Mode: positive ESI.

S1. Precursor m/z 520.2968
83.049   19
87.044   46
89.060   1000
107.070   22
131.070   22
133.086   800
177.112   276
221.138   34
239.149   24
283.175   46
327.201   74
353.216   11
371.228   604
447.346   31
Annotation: Low-mass fragments fit 133.086 C6H13O3+, 89.060 C4H9O2+. Elutes at 211 s.

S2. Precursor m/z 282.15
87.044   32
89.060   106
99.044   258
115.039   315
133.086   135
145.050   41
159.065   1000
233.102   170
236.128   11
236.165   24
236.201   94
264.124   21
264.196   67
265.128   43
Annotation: Low-mass fragments fit 133.086 C6H13O3+, 99.044 C5H7O2+, 89.060 C4H9O2+. Elutes at 230 s.

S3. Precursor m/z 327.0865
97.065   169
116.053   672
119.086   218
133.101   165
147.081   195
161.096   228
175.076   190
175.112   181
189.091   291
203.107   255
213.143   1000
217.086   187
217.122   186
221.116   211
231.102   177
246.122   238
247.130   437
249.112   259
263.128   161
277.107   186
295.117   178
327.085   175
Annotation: Low-mass fragments fit 119.086 C9H11+, 97.065 C6H9O+. Elutes at 389 s.

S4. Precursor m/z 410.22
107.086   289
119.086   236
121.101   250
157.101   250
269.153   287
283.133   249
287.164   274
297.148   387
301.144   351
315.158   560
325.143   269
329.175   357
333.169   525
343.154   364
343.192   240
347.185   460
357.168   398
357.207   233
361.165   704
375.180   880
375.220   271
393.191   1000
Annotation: Low-mass fragments fit 157.101 C12H13+, 121.101 C9H13+, 119.086 C9H11+, 107.086 C8H11+. Elutes at 496 s.

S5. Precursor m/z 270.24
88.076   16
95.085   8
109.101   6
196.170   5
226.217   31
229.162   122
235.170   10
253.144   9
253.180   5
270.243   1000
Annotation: Unassigned. Elutes at 537 s.

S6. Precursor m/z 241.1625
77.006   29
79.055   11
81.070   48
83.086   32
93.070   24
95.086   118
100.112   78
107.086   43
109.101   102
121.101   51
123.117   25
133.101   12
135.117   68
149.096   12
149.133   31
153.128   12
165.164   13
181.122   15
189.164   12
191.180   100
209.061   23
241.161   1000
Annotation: Low-mass fragments fit 165.164 C12H21+, 153.128 C10H17O+, 149.133 C11H17+, 135.117 C10H15+, 123.117 C9H15+, 121.101 C9H13+, 109.101 C8H13+, 107.086 C8H11+, 100.112 C6H14N+, 95.086 C7H11+, 93.070 C7H9+, 83.086 C6H11+, 81.070 C6H9+, 79.055 C6H7+. Elutes at 568 s.

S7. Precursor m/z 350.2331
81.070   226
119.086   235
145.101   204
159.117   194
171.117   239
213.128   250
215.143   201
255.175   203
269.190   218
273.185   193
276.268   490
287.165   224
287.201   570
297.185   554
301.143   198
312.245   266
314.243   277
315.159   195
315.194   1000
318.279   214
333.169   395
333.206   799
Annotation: Low-mass fragments fit 171.117 C13H15+, 159.117 C12H15+, 145.101 C11H13+, 119.086 C9H11+, 81.070 C6H9+. Elutes at 569 s.

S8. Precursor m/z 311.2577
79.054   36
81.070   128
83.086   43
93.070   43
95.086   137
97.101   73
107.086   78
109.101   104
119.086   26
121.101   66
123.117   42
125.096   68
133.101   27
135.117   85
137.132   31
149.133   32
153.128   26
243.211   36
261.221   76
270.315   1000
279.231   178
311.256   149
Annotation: Low-mass fragments fit 135.117 C10H15+, 125.096 C8H13O+, 121.101 C9H13+, 109.101 C8H13+, 107.086 C8H11+, 97.101 C7H13+, 95.086 C7H11+, 81.070 C6H9+. Elutes at 629 s.

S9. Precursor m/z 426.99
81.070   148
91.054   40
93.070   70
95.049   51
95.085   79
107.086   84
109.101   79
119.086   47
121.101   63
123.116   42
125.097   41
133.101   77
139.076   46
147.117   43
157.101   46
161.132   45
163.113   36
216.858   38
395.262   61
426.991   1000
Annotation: Low-mass fragments fit 161.132 C12H17+, 157.101 C12H13+, 147.117 C11H15+, 139.076 C8H11O2+, 133.101 C10H13+, 123.116 C9H15+, 121.101 C9H13+, 119.086 C9H11+, 109.101 C8H13+, 107.086 C8H11+, 95.085 C7H11+, 95.049 C6H7O+, 93.070 C7H9+, 91.054 C7H7+, 81.070 C6H9+. Elutes at 664 s.

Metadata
Source given for the study: environmental samples
Mass spectrometer: Q Exactive
This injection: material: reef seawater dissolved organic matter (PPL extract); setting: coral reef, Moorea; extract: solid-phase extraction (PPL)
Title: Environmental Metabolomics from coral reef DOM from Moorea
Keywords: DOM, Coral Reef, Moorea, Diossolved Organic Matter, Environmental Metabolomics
